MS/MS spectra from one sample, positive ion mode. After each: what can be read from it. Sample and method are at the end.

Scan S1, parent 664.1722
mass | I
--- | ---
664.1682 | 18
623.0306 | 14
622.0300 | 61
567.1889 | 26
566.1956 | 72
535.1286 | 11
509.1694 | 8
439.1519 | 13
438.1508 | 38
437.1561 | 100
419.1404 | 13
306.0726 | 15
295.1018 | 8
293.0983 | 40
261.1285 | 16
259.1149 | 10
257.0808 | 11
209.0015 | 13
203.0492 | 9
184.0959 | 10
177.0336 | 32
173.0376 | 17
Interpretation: Neutral losses: H3PO4 to 566.1956, C5H7NO3 to 535.1286. tR 2.3 min.

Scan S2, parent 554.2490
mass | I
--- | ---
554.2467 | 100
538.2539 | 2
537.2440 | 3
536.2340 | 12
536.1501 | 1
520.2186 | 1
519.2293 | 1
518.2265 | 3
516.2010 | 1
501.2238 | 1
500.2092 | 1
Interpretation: Neutral losses: H2O to 536.2340, 2 H2O to 518.2265. tR 4.1 min.

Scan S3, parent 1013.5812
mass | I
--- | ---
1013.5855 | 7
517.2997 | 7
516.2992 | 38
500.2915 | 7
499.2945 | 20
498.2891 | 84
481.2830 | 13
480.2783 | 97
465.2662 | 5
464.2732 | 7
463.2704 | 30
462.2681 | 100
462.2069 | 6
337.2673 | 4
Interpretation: Ion formula probably C52H89N2O13S2+. This ion alone may not settle the call. Confidence 0.85. tR 4.5 min.

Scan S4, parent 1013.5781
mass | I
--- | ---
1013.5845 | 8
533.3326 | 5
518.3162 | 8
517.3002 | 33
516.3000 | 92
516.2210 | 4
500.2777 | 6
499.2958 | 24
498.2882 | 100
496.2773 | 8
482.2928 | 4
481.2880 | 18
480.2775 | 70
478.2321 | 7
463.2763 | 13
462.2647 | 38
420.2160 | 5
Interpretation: Ion formula probably C52H89N2O13S2+. This ion alone may not settle the call. Confidence 0.69. tR 4.6 min.
Annotated peaks: 478.2321: C18H40NO11S+ | 1013.5845: C52H89N2O13S2+ precursor

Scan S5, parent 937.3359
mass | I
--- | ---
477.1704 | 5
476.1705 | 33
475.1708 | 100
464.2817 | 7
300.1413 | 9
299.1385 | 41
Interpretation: [M+H]+ of C45H52N4O18; a weak lead is Bilirubin diglucuronide, C=CC1=C(C)C(=Cc2[nH]c(Cc3[nH]c(C=C4NC(=O)C(C)=C4C=C)c(C)c3CCC(=O)OC3OC(C(=O)O)C(O)C(O)C3O)c(CCC(=O)OC3OC(C(=O)O)C(O)C(O)C3O)c2C)NC1=O or something close to it. Confidence 0.52. tR 5.0 min.
Annotated peaks: 299.1385: C17H19N2O3+
Ranked candidates for C45H52N4O18 [M+H]+: 0.30 Bilirubin diglucuronide, C=CC1=C(C)C(=Cc2[nH]c(Cc3[nH]c(C=C4NC(=O)C(C)=C4C=C)c(C)c3CCC(=O)OC3OC(C(=O)O)C(O)C(O)C3O)c(CCC(=O)OC3OC(C(=O)O)C(O)C(O)C3O)c2C)NC1=O | 0.04 C=CC1=C(C)C(OC(=O)C2OC(O)C(O)C(O)C2O)=NC1=Cc1[nH]c(Cc2[nH]c(C=C3N=C(OC(=O)C4OC(O)C(O)C(O)C4O)C(C=C)=C3C)c(C)c2CCC(=O)O)c(CCC(=O)O)c1C | 0.66 none of these

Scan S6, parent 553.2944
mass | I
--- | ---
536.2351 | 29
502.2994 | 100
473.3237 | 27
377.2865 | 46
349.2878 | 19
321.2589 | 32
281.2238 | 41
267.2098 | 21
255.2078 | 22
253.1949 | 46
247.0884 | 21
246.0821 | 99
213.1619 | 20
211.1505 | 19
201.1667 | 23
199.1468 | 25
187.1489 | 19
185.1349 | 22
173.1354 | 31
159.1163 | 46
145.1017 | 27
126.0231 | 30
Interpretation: Neutral losses: HPO3 to 473.3237. By mass alone: 159.1163 C12H15+, 145.1017 C11H13+. tR 5.2 min.

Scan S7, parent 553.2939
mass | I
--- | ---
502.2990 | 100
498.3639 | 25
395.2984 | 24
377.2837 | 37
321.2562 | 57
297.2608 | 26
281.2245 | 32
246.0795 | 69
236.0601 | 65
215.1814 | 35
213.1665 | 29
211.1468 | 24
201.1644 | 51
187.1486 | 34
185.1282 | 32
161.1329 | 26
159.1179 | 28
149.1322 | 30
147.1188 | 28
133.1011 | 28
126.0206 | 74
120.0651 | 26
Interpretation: By mass alone: 161.1329 C12H17+, 149.1322 C11H17+, 133.1011 C10H13+, 120.0651 C4H10NO3+. tR 5.3 min.

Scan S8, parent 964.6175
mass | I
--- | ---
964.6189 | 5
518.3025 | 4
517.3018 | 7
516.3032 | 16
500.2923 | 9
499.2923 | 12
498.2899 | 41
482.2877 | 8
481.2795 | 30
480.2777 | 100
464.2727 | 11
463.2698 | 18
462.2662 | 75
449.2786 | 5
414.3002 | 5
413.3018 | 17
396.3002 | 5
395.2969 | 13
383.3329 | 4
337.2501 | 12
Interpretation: Ion formula probably C52H82N7O10+. This ion alone may not settle the call. Confidence 0.60. tR 5.3 min.
Annotated peaks: 449.2786: C28H37N2O3+ | 964.6189: C52H82N7O10+ precursor

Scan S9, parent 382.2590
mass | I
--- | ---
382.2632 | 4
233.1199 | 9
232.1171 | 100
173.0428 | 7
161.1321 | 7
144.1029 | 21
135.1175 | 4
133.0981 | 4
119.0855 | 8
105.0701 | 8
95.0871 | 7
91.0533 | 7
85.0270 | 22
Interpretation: Ion C21H36NO5+, likely [M+H]+ of C21H35NO5; structure open. Confidence 0.74. tR 5.3 min.
Annotated peaks: 85.0270: C4H5O2+ | 91.0533: C7H7+ | 105.0701: C8H9+ | 119.0855: C9H11+ | 135.1175: C10H15+ | 161.1321: C12H17+ | 173.0428: C7H9O5+ | 232.1171: C10H18NO5+

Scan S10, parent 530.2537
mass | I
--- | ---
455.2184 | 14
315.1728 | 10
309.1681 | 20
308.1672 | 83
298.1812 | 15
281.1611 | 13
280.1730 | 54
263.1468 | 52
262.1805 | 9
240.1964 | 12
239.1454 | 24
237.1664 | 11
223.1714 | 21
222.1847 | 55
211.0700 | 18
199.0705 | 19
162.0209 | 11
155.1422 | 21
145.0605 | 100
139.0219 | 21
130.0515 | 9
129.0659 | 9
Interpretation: Neutral losses: C2H5NO2 to 455.2184. tR 5.3 min.

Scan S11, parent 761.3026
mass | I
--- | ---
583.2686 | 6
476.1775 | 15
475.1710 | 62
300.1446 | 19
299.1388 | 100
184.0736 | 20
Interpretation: [M+H]+ of C39H44N4O12; a weak lead is Bilirubin glucuronide, C=CC1=C(C)C(=Cc2[nH]c(Cc3[nH]c(C=C4NC(=O)C(C)=C4C=C)c(C)c3CCC(=O)O)c(CCC(=O)OC3OC(C(=O)O)C(O)C(O)C3O)c2C)NC1=O or something close to it. Confidence 0.52. tR 5.4 min.
Annotated peaks: 299.1388: C17H19N2O3+
Ranked candidates for C39H44N4O12 [M+H]+: 0.23 Bilirubin glucuronide, C=CC1=C(C)C(=Cc2[nH]c(Cc3[nH]c(C=C4NC(=O)C(C)=C4C=C)c(C)c3CCC(=O)O)c(CCC(=O)OC3OC(C(=O)O)C(O)C(O)C3O)c2C)NC1=O | 0.21 mono(glucosyluronic acid)bilirubin, C=CC1=C(C)C(=Cc2[nH]c(Cc3[nH]c(C=C4NC(=O)C(C)=C4C=C)c(C)c3CCC(=O)OC3OC(C(=O)O)C(O)C(O)C3O)c(CCC(=O)O)c2C)NC1=O | 0.03 C=CC1=C(C)C(=Cc2[nH]c(Cc3[nH]c(C=C4NC(=O)C(C)=C4C=C)c(C)c3CCC(=O)O)c(CCC(=O)OC3C(O)C(O)OC(C(=O)O)C3O)c2C)NC1=O | 0.03 C=CC1=C(C)C(=Cc2[nH]c(Cc3[nH]c(C=C4NC(=O)C(C)=C4C=C)c(C)c3CCC(=O)O)c(CCC(=O)OC3C(O)OC(C(=O)O)C(O)C3O)c2C)NC1=O | 0.50 none of these

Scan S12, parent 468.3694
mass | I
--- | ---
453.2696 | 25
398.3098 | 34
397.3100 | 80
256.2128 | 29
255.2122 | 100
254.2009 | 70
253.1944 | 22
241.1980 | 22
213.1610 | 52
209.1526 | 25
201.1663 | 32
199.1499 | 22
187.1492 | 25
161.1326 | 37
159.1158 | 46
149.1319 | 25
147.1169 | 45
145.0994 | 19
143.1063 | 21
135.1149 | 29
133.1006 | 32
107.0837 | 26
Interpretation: Ion C27H50NO5+, likely [M+NH4]+ of C27H46O5; structure open. Class: Steroids and steroid derivatives. This scan alone may not settle the call. Confidence 0.91. tR 5.6 min.
Annotated peaks: 133.1006: C10H13+ | 143.1063: C8H15O2+ | 147.1169: C11H15+ | 149.1319: C11H17+ | 159.1158: C12H15+ | 161.1326: C12H17+ | 209.1526: C13H21O2+ | 253.1944: C19H25+ | 254.2009: C19H26+• | 397.3100: C27H41O2+ (H9NO3 lost)
Ranked candidates for C27H46O5 [M+NH4]+: 0.41 CC(CCCC(C)C1C(O)CC2C3C(O)CC4CC(O)CCC4(C)C3CCC21C)C(=O)O | 0.05 CC(CCCC(C)C1CC(O)C2C3C(O)CC4CC(O)CCC4(C)C3CCC12C)C(=O)O | 0.04 CCCC1C(O)C2C(CC(O)C3(C)C(C(C)CCC(=O)O)CCC23)C2(C)CCC(O)CC12 | 0.04 trihydroxycholestanoic acid, CC(CCCC(C)C1CCC2C3C(O)CC4CC(O)CCC4(C)C3CC(O)C12C)C(=O)O | 0.04 1beta,3alpha,7alpha-trihydroxy-5beta-cholestan-26-oic acid, CC(CCCC(C)C1CCC2C3C(O)CC4CC(O)CC(O)C4(C)C3CCC12C)C(=O)O | 0.42 none of these

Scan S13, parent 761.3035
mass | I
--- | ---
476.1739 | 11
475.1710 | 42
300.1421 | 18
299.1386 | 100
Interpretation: [M+H]+ of C39H44N4O12; a weak lead is Bilirubin glucuronide, C=CC1=C(C)C(=Cc2[nH]c(Cc3[nH]c(C=C4NC(=O)C(C)=C4C=C)c(C)c3CCC(=O)O)c(CCC(=O)OC3OC(C(=O)O)C(O)C(O)C3O)c2C)NC1=O or something close to it. Confidence 0.53. tR 5.6 min.
Annotated peaks: 299.1386: C17H19N2O3+
Ranked candidates for C39H44N4O12 [M+H]+: 0.23 Bilirubin glucuronide, C=CC1=C(C)C(=Cc2[nH]c(Cc3[nH]c(C=C4NC(=O)C(C)=C4C=C)c(C)c3CCC(=O)O)c(CCC(=O)OC3OC(C(=O)O)C(O)C(O)C3O)c2C)NC1=O | 0.21 mono(glucosyluronic acid)bilirubin, C=CC1=C(C)C(=Cc2[nH]c(Cc3[nH]c(C=C4NC(=O)C(C)=C4C=C)c(C)c3CCC(=O)OC3OC(C(=O)O)C(O)C(O)C3O)c(CCC(=O)O)c2C)NC1=O | 0.03 C=CC1=C(C)C(=Cc2[nH]c(Cc3[nH]c(C=C4NC(=O)C(C)=C4C=C)c(C)c3CCC(=O)O)c(CCC(=O)OC3C(O)C(O)OC(C(=O)O)C3O)c2C)NC1=O | 0.03 C=CC1=C(C)C(=Cc2[nH]c(Cc3[nH]c(C=C4NC(=O)C(C)=C4C=C)c(C)c3CCC(=O)O)c(CCC(=O)OC3C(O)OC(C(=O)O)C(O)C3O)c2C)NC1=O | 0.50 none of these

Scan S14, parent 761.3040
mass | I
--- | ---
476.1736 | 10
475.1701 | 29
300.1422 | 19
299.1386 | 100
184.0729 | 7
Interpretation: [M+H]+ of C39H44N4O12; a weak lead is Bilirubin glucuronide, C=CC1=C(C)C(=Cc2[nH]c(Cc3[nH]c(C=C4NC(=O)C(C)=C4C=C)c(C)c3CCC(=O)O)c(CCC(=O)OC3OC(C(=O)O)C(O)C(O)C3O)c2C)NC1=O or something close to it. Class: Tetrapyrroles and derivatives. Confidence 0.53. tR 5.6 min.
Annotated peaks: 299.1386: C17H19N2O3+
Ranked candidates for C39H44N4O12 [M+H]+: 0.23 Bilirubin glucuronide, C=CC1=C(C)C(=Cc2[nH]c(Cc3[nH]c(C=C4NC(=O)C(C)=C4C=C)c(C)c3CCC(=O)O)c(CCC(=O)OC3OC(C(=O)O)C(O)C(O)C3O)c2C)NC1=O | 0.21 mono(glucosyluronic acid)bilirubin, C=CC1=C(C)C(=Cc2[nH]c(Cc3[nH]c(C=C4NC(=O)C(C)=C4C=C)c(C)c3CCC(=O)OC3OC(C(=O)O)C(O)C(O)C3O)c(CCC(=O)O)c2C)NC1=O | 0.03 C=CC1=C(C)C(=Cc2[nH]c(Cc3[nH]c(C=C4NC(=O)C(C)=C4C=C)c(C)c3CCC(=O)O)c(CCC(=O)OC3C(O)C(O)OC(C(=O)O)C3O)c2C)NC1=O | 0.03 C=CC1=C(C)C(=Cc2[nH]c(Cc3[nH]c(C=C4NC(=O)C(C)=C4C=C)c(C)c3CCC(=O)O)c(CCC(=O)OC3C(O)OC(C(=O)O)C(O)C3O)c2C)NC1=O | 0.50 none of these

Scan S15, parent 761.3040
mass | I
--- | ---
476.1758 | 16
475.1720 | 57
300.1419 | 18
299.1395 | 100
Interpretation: [M+H]+ of C39H44N4O12; a weak lead is Bilirubin glucuronide, C=CC1=C(C)C(=Cc2[nH]c(Cc3[nH]c(C=C4NC(=O)C(C)=C4C=C)c(C)c3CCC(=O)O)c(CCC(=O)OC3OC(C(=O)O)C(O)C(O)C3O)c2C)NC1=O or something close to it. Class: Tetrapyrroles and derivatives. Confidence 0.53. tR 5.8 min.
Annotated peaks: 299.1395: C17H19N2O3+
Ranked candidates for C39H44N4O12 [M+H]+: 0.23 Bilirubin glucuronide, C=CC1=C(C)C(=Cc2[nH]c(Cc3[nH]c(C=C4NC(=O)C(C)=C4C=C)c(C)c3CCC(=O)O)c(CCC(=O)OC3OC(C(=O)O)C(O)C(O)C3O)c2C)NC1=O | 0.21 mono(glucosyluronic acid)bilirubin, C=CC1=C(C)C(=Cc2[nH]c(Cc3[nH]c(C=C4NC(=O)C(C)=C4C=C)c(C)c3CCC(=O)OC3OC(C(=O)O)C(O)C(O)C3O)c(CCC(=O)O)c2C)NC1=O | 0.03 C=CC1=C(C)C(=Cc2[nH]c(Cc3[nH]c(C=C4NC(=O)C(C)=C4C=C)c(C)c3CCC(=O)O)c(CCC(=O)OC3C(O)C(O)OC(C(=O)O)C3O)c2C)NC1=O | 0.03 C=CC1=C(C)C(=Cc2[nH]c(Cc3[nH]c(C=C4NC(=O)C(C)=C4C=C)c(C)c3CCC(=O)O)c(CCC(=O)OC3C(O)OC(C(=O)O)C(O)C3O)c2C)NC1=O | 0.50 none of these

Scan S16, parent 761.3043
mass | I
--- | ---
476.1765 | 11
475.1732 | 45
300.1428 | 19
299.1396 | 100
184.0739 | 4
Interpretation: [M+H]+ of C39H44N4O12; a weak lead is Bilirubin glucuronide, C=CC1=C(C)C(=Cc2[nH]c(Cc3[nH]c(C=C4NC(=O)C(C)=C4C=C)c(C)c3CCC(=O)O)c(CCC(=O)OC3OC(C(=O)O)C(O)C(O)C3O)c2C)NC1=O or something close to it. Class: Tetrapyrroles and derivatives. Confidence 0.53. tR 5.8 min.
Annotated peaks: 299.1396: C17H19N2O3+
Ranked candidates for C39H44N4O12 [M+H]+: 0.23 Bilirubin glucuronide, C=CC1=C(C)C(=Cc2[nH]c(Cc3[nH]c(C=C4NC(=O)C(C)=C4C=C)c(C)c3CCC(=O)O)c(CCC(=O)OC3OC(C(=O)O)C(O)C(O)C3O)c2C)NC1=O | 0.21 mono(glucosyluronic acid)bilirubin, C=CC1=C(C)C(=Cc2[nH]c(Cc3[nH]c(C=C4NC(=O)C(C)=C4C=C)c(C)c3CCC(=O)OC3OC(C(=O)O)C(O)C(O)C3O)c(CCC(=O)O)c2C)NC1=O | 0.03 C=CC1=C(C)C(=Cc2[nH]c(Cc3[nH]c(C=C4NC(=O)C(C)=C4C=C)c(C)c3CCC(=O)O)c(CCC(=O)OC3C(O)C(O)OC(C(=O)O)C3O)c2C)NC1=O | 0.03 C=CC1=C(C)C(=Cc2[nH]c(Cc3[nH]c(C=C4NC(=O)C(C)=C4C=C)c(C)c3CCC(=O)O)c(CCC(=O)OC3C(O)OC(C(=O)O)C(O)C3O)c2C)NC1=O | 0.50 none of these

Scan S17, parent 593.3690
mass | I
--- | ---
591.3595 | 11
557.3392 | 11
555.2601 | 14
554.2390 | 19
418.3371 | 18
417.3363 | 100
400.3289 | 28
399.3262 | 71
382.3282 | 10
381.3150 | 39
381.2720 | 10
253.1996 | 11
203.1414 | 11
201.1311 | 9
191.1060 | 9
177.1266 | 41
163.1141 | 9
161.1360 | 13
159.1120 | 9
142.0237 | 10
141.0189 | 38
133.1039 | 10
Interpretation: Ion formula probably C33H53O9+. Confidence 0.80. tR 5.9 min.
Annotated peaks: 141.0189: C6H5O4+ | 177.1266: C12H17O+ | 191.1060: C12H15O2+ | 203.1414: C14H19O+ | 381.3150: C27H41O+ | 399.3262: C27H43O2+ | 417.3363: C27H45O3+

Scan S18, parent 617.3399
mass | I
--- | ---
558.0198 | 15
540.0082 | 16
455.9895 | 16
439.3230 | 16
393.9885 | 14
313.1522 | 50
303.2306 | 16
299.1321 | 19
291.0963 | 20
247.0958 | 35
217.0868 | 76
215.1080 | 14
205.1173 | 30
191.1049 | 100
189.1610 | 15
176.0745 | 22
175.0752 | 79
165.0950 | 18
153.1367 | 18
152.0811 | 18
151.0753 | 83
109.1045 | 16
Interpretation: Unassigned. tR 5.9 min.

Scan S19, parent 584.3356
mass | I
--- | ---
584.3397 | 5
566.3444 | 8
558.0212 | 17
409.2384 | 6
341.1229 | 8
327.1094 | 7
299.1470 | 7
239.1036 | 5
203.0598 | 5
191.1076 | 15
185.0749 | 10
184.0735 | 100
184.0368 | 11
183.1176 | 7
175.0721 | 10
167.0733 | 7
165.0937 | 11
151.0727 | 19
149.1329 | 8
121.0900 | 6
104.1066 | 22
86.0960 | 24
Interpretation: Ion formula probably C30H51NO8P+. Confidence 0.80. tR 5.9 min.
Annotated peaks: 86.0960: C5H12N+ | 104.1066: C5H14NO+ | 149.1329: C11H17+ | 183.1176: C14H15+ | 184.0368: C4H11NO5P+ | 184.0735: C5H15NO4P+ | 191.1076: C12H15O2+ | 239.1036: C9H20O5P+ | 584.3397: C30H51NO8P+ precursor

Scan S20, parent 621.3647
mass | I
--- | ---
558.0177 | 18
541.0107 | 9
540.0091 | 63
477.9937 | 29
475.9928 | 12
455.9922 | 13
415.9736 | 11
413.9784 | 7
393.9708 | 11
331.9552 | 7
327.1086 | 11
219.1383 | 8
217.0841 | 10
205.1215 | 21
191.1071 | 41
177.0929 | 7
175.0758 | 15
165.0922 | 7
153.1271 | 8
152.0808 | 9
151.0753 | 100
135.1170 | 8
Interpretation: Ion C34H53O10+, likely [M+H]+ of C34H52O10; structure open. Class: Prenol lipids. Confidence 0.76. tR 6.0 min.
Annotated peaks: 135.1170: C10H15+ | 151.0753: C9H11O2+ | 153.1271: C10H17O+ | 175.0758: C11H11O2+ | 191.1071: C12H15O2+ | 205.1215: C13H17O2+ | 217.0841: C13H13O3+ | 219.1383: C14H19O2+ | 327.1086: C15H19O8+

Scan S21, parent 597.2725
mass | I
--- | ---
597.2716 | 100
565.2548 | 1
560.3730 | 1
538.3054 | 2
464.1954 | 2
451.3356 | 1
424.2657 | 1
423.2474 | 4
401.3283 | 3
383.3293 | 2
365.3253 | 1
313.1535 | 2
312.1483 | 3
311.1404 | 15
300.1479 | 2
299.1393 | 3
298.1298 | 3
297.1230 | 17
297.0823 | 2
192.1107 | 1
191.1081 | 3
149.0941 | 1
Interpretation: Ion C34H37N4O6+, likely [M+H]+ of C34H36N4O6; structure open. This scan alone may not settle the call. Confidence 0.78. tR 6.1 min.
Annotated peaks: 297.0823: C11H13N4O6+ | 297.1230: C17H17N2O3+ | 299.1393: C17H19N2O3+ | 300.1479: C20H18N3+ | 312.1483: C21H18N3+ | 313.1535: C18H21N2O3+ | 424.2657: C30H34NO+ | 464.1954: C29H26N3O3+ | 597.2716: C34H37N4O6+ precursor
Ranked candidates for C34H36N4O6 [M+H]+: 0.06 C=CC1=C(C)C(C=c2[nH]c(=Cc3[nH]c(C=C4NC(=O)C(C)=C4C=C)c(C)c3CCC(=O)OC)c(CCC(=O)O)c2C)=NC1=O (in silico) | 0.04 C=CC1=C(C)C(C=c2[nH]c(=Cc3[nH]c(C=C4NC(=O)C(C)=C4C=C)c(C)c3CCC(=O)O)c(CCC(=O)OC)c2C)=NC1=O (in silico) | 0.90 none of these

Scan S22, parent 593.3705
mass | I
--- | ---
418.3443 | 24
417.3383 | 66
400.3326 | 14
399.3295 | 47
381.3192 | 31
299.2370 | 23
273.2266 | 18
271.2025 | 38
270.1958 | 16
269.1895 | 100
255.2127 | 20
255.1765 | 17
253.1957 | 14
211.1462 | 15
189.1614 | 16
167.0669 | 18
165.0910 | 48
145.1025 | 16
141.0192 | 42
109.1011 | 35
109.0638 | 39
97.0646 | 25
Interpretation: Ion formula probably C33H53O9+. Confidence 0.60. tR 6.2 min.
Annotated peaks: 97.0646: C6H9O+ | 109.0638: C7H9O+ | 109.1011: C8H13+ | 165.0910: C10H13O2+ | 211.1462: C16H19+ | 253.1957: C19H25+ | 269.1895: C19H25O+ | 299.2370: C21H31O+ | 417.3383: C27H45O3+

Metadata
Species: Mus musculus
Acquired on: maXis
Study design: Antibiotic-treated mice were gavaged with individual bile acids (glycocholic, taurocholic, tyrosocholic, or a phenylalanocholic/leucocholic/tyrosocholic mix) or vehicle. Tissues and blood from many body sites were profiled by LC-MS to map bile acid distribution.
Method: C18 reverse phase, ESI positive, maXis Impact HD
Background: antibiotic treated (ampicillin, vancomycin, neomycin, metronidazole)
Material: gall bladder
Treatment: gavage of Taurocholic acid
Extract: methanol-water (7:3)
Health: healthy
Title: Antibiotic Mice All Tissue
